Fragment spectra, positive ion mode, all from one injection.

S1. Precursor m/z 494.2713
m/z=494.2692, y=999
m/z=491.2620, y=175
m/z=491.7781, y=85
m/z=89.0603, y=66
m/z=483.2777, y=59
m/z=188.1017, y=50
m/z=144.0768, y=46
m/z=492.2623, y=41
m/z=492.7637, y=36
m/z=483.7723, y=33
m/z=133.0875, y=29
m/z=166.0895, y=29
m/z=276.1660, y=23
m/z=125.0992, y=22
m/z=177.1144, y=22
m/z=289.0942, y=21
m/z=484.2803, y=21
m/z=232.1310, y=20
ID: Best ion formula, uncertain: C24H41NNaO8+. Another ion of the same compound would help confirm this. Eluted at 196 s.

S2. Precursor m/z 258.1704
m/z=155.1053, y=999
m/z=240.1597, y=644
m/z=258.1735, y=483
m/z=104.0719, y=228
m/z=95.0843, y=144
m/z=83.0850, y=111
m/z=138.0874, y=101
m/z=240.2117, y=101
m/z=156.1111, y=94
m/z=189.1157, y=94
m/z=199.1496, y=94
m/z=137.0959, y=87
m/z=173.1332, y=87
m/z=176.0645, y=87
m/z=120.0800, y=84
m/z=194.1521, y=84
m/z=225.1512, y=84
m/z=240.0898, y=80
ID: Best ion formula, uncertain: C13H24NO4+. Eluted at 197 s.

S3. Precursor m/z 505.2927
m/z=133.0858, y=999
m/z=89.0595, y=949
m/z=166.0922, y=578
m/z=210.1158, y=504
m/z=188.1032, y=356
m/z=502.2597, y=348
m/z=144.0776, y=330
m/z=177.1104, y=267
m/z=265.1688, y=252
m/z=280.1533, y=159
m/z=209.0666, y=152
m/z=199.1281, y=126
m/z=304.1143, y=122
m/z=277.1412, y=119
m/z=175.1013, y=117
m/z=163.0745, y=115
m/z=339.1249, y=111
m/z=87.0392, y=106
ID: By mass alone: 133.0858 C6H13O3+, 89.0595 C4H9O2+. Often a marker: 133.0858 (polyethylene glycol unit), 89.0595 (polyethylene glycol unit); isomers are possible. Formula: undetermined. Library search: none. Eluted at 197 s.

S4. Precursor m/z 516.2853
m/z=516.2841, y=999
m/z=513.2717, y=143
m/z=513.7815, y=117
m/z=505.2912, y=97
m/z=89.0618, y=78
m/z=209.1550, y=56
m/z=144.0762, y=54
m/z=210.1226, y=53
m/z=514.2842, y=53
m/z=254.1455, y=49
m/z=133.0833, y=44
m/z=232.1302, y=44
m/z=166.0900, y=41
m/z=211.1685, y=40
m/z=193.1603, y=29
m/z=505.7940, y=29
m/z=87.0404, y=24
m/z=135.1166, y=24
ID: Best ion formula, uncertain: C22H46NO10S+. A better scan would help confirm this. Eluted at 197 s.

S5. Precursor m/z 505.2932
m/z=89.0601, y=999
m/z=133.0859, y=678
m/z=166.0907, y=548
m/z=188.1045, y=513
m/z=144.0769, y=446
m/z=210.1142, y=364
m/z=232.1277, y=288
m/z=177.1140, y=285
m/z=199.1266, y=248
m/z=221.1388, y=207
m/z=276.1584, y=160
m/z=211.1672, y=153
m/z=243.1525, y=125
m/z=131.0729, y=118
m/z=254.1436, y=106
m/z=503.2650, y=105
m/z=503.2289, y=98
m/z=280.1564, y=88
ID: By mass alone: 133.0859 C6H13O3+, 89.0601 C4H9O2+. Often a marker: 133.0859 (polyethylene glycol unit), 89.0601 (polyethylene glycol unit); isomers are possible. Formula: undetermined. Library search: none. Eluted at 198 s.

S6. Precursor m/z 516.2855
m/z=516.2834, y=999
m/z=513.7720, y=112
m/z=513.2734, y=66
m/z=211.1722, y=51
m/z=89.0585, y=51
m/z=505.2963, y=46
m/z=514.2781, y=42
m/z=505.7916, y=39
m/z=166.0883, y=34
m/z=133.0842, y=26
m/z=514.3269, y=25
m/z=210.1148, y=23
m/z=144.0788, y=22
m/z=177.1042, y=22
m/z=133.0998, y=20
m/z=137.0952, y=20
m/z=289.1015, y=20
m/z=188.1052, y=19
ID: Best ion formula, uncertain: C22H46NO10S+. A better scan would help confirm this. Eluted at 198 s.

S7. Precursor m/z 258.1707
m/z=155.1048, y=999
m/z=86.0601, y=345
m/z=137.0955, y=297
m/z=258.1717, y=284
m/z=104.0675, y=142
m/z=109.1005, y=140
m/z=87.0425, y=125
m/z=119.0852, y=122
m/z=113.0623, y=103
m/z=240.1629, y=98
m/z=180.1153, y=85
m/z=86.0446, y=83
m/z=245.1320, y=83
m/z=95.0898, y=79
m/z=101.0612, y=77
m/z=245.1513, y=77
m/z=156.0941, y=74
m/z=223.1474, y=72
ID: The ion is C13H24NO4+. A better scan would help confirm this. Much of the strong signal is not assigned to this ion. Eluted at 199 s.

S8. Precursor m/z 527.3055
m/z=177.1120, y=999, assignment=C8H17O4+
m/z=89.0597, y=950, assignment=C4H9O2+
m/z=133.0850, y=829, assignment=C6H13O3+
m/z=188.1034, y=617
m/z=166.0917, y=396
m/z=210.1158, y=368
m/z=525.2989, y=332
m/z=525.2617, y=260
m/z=232.1309, y=254
m/z=524.2725, y=249
m/z=144.0768, y=239
m/z=254.1419, y=202
m/z=527.3077, y=151, assignment=precursor
m/z=221.1377, y=121, assignment=C10H21O5+
m/z=181.0604, y=119
m/z=243.1487, y=115
m/z=491.2992, y=111
m/z=134.0926, y=107
ID: Best ion formula, uncertain: C24H47O12+. A better scan would help confirm this. (p = 0.82). Eluted at 201 s.

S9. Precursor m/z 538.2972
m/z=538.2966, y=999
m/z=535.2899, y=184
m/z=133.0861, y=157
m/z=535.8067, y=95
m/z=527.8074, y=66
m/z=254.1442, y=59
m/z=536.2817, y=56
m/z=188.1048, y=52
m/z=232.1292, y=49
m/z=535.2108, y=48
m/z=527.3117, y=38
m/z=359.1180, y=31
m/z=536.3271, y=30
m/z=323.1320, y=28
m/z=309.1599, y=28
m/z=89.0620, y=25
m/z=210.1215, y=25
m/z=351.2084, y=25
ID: Best ion formula, uncertain: C26H45NNaO9+. Another ion of the same compound would help confirm this. Eluted at 201 s.

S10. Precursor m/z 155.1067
m/z=155.1058, y=999, assignment=precursor
m/z=95.0864, y=561
m/z=137.0958, y=559, assignment=C9H13O+
m/z=109.1007, y=432, assignment=C8H13+
m/z=119.0846, y=188, assignment=C9H11+
m/z=113.0613, y=126
m/z=99.0439, y=107, assignment=C5H7O2+
m/z=85.0282, y=100, assignment=C4H5O2+
m/z=127.1129, y=70
m/z=93.0671, y=56
m/z=99.0791, y=55
m/z=115.0449, y=48
m/z=83.0868, y=46
m/z=91.0541, y=46, assignment=C7H7+
m/z=95.0503, y=44
m/z=108.0518, y=41
m/z=131.0653, y=41
m/z=97.1047, y=37
ID: Likely formula C9H14O2 ([M+H]+, ion C9H15O2+). A better scan would help confirm this. (p = 0.86). Eluted at 201 s.
Ranked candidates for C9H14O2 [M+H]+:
- 5-pent-1-enyloxolan-2-one, CCCC=CC1CCC(=O)O1 (0.13)
- 5-(3-methylbut-1-enyl)oxolan-2-one, CC(C)C=CC1CCC(=O)O1 (0.04)
- not listed (0.83)

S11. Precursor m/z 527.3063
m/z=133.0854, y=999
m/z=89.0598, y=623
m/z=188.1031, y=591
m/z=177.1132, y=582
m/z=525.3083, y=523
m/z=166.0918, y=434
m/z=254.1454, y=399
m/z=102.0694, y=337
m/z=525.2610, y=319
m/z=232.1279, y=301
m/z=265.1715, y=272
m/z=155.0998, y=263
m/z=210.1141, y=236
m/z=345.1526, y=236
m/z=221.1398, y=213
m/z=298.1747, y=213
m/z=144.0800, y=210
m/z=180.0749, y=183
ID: Best ion formula, uncertain: C24H47O12+. A better scan would help confirm this. Much of the strong signal is not assigned to this ion. Eluted at 202 s.

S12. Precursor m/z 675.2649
m/z=151.0388, y=999, assignment=C8H7O3+
m/z=313.0928, y=441
m/z=169.0506, y=114
m/z=181.0495, y=114, assignment=C9H9O4+
m/z=152.0428, y=108
m/z=295.0801, y=76, assignment=C14H15O7+
m/z=137.0595, y=75, assignment=C8H9O2+
m/z=327.1581, y=65, assignment=C20H23O4+
m/z=314.0981, y=56
m/z=163.0782, y=37
m/z=343.1031, y=35
m/z=328.1624, y=31
m/z=345.1693, y=31
m/z=125.0580, y=24
m/z=369.1733, y=20
ID: Tentatively COc1cc(CC(CO)C(CO)Cc2ccc(OC3OC(COC(=O)c4ccc(O)c(OC)c4)C(O)C(O)C3O)c(OC)c2)ccc1O or a related isomer (C34H42O14, [M+H]+). (p = 0.52). Eluted at 202 s.
Ranked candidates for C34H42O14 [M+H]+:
- COc1cc(CC(CO)C(CO)Cc2ccc(OC3OC(COC(=O)c4ccc(O)c(OC)c4)C(O)C(O)C3O)c(OC)c2)ccc1O (0.41)
- not listed (0.59)

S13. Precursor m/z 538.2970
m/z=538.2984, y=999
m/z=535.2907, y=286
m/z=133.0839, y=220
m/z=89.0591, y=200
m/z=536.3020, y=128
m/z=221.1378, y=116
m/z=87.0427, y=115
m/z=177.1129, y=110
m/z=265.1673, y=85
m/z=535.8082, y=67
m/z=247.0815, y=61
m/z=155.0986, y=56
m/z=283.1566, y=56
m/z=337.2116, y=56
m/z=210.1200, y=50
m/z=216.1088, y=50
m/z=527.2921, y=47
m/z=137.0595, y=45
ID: Best ion formula, uncertain: C26H45NNaO9+. Another ion of the same compound would help confirm this. Eluted at 202 s.

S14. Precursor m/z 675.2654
m/z=151.0393, y=999, assignment=C8H7O3+
m/z=313.0914, y=572, assignment=C14H17O8+
m/z=169.0495, y=173, assignment=C8H9O4+
m/z=181.0492, y=152, assignment=C9H9O4+
m/z=314.0944, y=112
m/z=152.0431, y=95
m/z=137.0605, y=92, assignment=C8H9O2+
m/z=327.1586, y=86, assignment=C20H23O4+
m/z=295.0801, y=53, assignment=C14H15O7+
m/z=343.1033, y=40
m/z=295.1347, y=34
m/z=328.1643, y=29
m/z=315.0967, y=27
m/z=345.1683, y=23
m/z=170.0503, y=21
ID: Tentatively COc1cc(CC(CO)C(CO)Cc2ccc(OC3OC(COC(=O)c4ccc(O)c(OC)c4)C(O)C(O)C3O)c(OC)c2)ccc1O or a related isomer (C34H42O14, [M+H]+). Class: Lignan glycosides. (p = 0.52). Eluted at 202 s.
Ranked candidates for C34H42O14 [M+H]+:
- COc1cc(CC(CO)C(CO)Cc2ccc(OC3OC(COC(=O)c4ccc(O)c(OC)c4)C(O)C(O)C3O)c(OC)c2)ccc1O (0.41)
- not listed (0.59)

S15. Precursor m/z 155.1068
m/z=155.1075, y=999, assignment=precursor
m/z=95.0855, y=434, assignment=C7H11+
m/z=109.1006, y=347, assignment=C8H13+
m/z=137.0954, y=267, assignment=C9H13O+
m/z=99.0821, y=135
m/z=93.0696, y=107, assignment=C7H9+
m/z=119.0838, y=102
m/z=127.1134, y=72
m/z=95.0480, y=68, assignment=C6H7O+
m/z=85.0298, y=58
m/z=99.0433, y=47, assignment=C5H7O2+
m/z=91.0525, y=45
m/z=83.0493, y=44, assignment=C5H7O+
m/z=136.0771, y=39
m/z=96.0887, y=29
m/z=81.0306, y=27
m/z=81.0726, y=27
m/z=91.0296, y=27
ID: Likely formula C9H14O2 ([M+H]+, ion C9H15O2+). Class: Lactones. A better scan would help confirm this. (p = 0.92). Eluted at 202 s.
Ranked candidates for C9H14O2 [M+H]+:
- Octahydrocoumarin, trans-(-)-, O=C1CCC2CCCCC2O1 (0.30)
- 5-pent-1-enyloxolan-2-one, CCCC=CC1CCC(=O)O1 (0.16)
- 5-(3-methylbut-1-enyl)oxolan-2-one, CC(C)C=CC1CCC(=O)O1 (0.04)
- 5-(2,2-dimethylcyclopropyl)oxolan-2-one, CC1(C)CC1C1CCC(=O)O1 (0.03)
- not listed (0.47)

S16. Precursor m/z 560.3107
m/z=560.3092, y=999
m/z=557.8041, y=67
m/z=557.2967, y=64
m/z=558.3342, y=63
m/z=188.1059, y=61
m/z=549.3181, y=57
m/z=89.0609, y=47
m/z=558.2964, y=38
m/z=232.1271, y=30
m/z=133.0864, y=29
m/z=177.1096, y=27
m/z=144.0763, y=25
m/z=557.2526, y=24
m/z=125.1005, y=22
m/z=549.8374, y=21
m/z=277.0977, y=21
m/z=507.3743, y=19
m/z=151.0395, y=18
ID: By mass alone: 144.0763 C5H10N3O2+, 133.0864 C6H13O3+. Often a marker: 133.0864 (polyethylene glycol unit); isomers are possible. Formula: undetermined. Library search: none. Eluted at 203 s.

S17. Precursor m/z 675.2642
m/z=151.0392, y=999, assignment=C8H7O3+
m/z=313.0924, y=658, assignment=C14H17O8+
m/z=169.0489, y=137, assignment=C8H9O4+
m/z=137.0599, y=135, assignment=C8H9O2+
m/z=327.1598, y=85, assignment=C20H23O4+
m/z=152.0421, y=78
m/z=314.0953, y=64
m/z=295.0826, y=63
m/z=181.0482, y=58, assignment=C9H9O4+
m/z=345.1702, y=28
m/z=328.1634, y=26
m/z=343.1008, y=20
ID: Tentatively COc1cc(CC(CO)C(CO)Cc2ccc(OC3OC(COC(=O)c4ccc(O)c(OC)c4)C(O)C(O)C3O)c(OC)c2)ccc1O or a related isomer (C34H42O14, [M+H]+). (p = 0.52). Eluted at 203 s.
Ranked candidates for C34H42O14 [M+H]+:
- COc1cc(CC(CO)C(CO)Cc2ccc(OC3OC(COC(=O)c4ccc(O)c(OC)c4)C(O)C(O)C3O)c(OC)c2)ccc1O (0.41)
- not listed (0.59)

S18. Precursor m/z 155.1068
m/z=155.1064, y=999, assignment=precursor
m/z=95.0856, y=470, assignment=C7H11+
m/z=109.1007, y=233, assignment=C8H13+
m/z=137.0975, y=225
m/z=119.0870, y=171
m/z=113.0595, y=129, assignment=C6H9O2+
m/z=85.0292, y=91, assignment=C4H5O2+
m/z=127.1116, y=77, assignment=C8H15O+
m/z=101.0571, y=68
m/z=93.0712, y=50
m/z=91.0566, y=45
m/z=99.0471, y=42
m/z=81.0341, y=40, assignment=C5H5O+
m/z=83.0507, y=37
m/z=96.0865, y=34
m/z=99.1272, y=33
m/z=111.0505, y=31
m/z=111.0798, y=30, assignment=C7H11O+
ID: Likely formula C9H14O2 ([M+H]+, ion C9H15O2+). A better scan would help confirm this. (p = 0.86). Eluted at 203 s.
Ranked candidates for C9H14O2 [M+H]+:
- 5-pent-1-enyloxolan-2-one, CCCC=CC1CCC(=O)O1 (0.13)
- 5-(3-methylbut-1-enyl)oxolan-2-one, CC(C)C=CC1CCC(=O)O1 (0.04)
- not listed (0.83)

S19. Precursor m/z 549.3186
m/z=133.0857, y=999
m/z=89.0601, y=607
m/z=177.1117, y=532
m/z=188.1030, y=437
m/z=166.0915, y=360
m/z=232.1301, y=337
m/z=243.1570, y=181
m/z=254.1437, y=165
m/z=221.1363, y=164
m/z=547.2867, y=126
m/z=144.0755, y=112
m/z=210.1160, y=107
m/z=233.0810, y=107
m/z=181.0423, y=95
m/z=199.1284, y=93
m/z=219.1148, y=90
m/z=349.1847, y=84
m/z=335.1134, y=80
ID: By mass alone: 133.0857 C6H13O3+, 89.0601 C4H9O2+. Often a marker: 133.0857 (polyethylene glycol unit), 89.0601 (polyethylene glycol unit); isomers are possible. Formula: undetermined. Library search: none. Eluted at 203 s.

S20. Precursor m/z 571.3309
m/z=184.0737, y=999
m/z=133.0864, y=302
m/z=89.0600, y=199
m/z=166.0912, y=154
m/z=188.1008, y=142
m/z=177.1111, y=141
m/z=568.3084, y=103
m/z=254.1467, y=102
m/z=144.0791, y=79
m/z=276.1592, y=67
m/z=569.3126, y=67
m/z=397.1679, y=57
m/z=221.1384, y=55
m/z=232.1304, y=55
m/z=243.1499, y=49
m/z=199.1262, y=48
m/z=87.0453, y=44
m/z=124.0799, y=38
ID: By mass alone: 133.0864 C6H13O3+, 89.0600 C4H9O2+. Often a marker: 133.0864 (polyethylene glycol unit), 89.0600 (polyethylene glycol unit); isomers are possible. Formula: undetermined. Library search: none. Eluted at 205 s.

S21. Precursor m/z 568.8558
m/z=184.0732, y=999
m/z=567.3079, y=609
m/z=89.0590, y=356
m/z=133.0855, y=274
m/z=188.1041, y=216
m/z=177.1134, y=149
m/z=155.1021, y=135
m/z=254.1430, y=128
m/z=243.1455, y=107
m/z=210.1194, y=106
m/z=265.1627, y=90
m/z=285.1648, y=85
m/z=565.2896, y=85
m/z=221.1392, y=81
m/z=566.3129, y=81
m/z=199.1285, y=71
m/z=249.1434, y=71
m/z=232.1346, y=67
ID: By mass alone: 133.0855 C6H13O3+, 89.0590 C4H9O2+. Often a marker: 133.0855 (polyethylene glycol unit), 89.0590 (polyethylene glycol unit); isomers are possible. Formula: undetermined. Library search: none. Eluted at 206 s.

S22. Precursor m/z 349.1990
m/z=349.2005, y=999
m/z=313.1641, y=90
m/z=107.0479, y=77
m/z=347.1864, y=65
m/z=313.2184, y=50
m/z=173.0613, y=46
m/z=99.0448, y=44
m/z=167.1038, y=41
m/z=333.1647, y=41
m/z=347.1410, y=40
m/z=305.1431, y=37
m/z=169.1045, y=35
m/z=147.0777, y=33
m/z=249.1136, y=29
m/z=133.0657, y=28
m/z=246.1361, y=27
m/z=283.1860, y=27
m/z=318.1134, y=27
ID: Best ion formula, uncertain: C20H29O5+. A better scan would help confirm this. Eluted at 207 s.

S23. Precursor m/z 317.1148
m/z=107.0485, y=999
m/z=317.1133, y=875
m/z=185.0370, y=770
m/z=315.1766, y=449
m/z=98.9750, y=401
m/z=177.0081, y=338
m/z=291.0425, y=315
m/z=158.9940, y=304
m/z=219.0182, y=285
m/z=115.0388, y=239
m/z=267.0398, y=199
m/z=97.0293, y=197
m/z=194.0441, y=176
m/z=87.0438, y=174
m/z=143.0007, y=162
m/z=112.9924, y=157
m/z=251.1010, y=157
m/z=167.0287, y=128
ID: The ion is C19H18NaO3+. Another ion of the same compound would help confirm this. Eluted at 208 s.

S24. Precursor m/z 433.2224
m/z=307.1700, y=999, assignment=C21H23O2+
m/z=107.0488, y=398, assignment=C7H7O+
m/z=131.0495, y=396, assignment=C9H7O+
m/z=361.1804, y=274, assignment=C24H25O3+
m/z=349.1812, y=237
m/z=308.1739, y=232
m/z=187.1130, y=148
m/z=379.1921, y=117
m/z=189.1256, y=115
m/z=133.0617, y=111
m/z=203.0680, y=92
m/z=173.0953, y=91, assignment=C12H13O+
m/z=147.0810, y=86, assignment=C10H11O+
m/z=149.0592, y=78, assignment=C9H9O2+
m/z=350.1799, y=72
m/z=185.0619, y=72
m/z=173.0615, y=58
m/z=319.1708, y=58
ID: Likely formula C24H32O7 ([M+H]+, ion C24H33O7+). A better scan would help confirm this. (p = 0.77). Eluted at 208 s.

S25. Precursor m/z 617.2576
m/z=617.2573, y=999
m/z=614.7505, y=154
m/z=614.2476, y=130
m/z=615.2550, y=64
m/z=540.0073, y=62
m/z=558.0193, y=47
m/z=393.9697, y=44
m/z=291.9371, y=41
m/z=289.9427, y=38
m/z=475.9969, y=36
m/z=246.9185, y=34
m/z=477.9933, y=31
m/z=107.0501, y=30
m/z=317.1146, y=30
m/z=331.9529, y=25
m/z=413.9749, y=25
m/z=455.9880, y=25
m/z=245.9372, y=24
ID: Best ion formula, uncertain: C30H42NaO12+. A better scan would help confirm this. Eluted at 208 s.
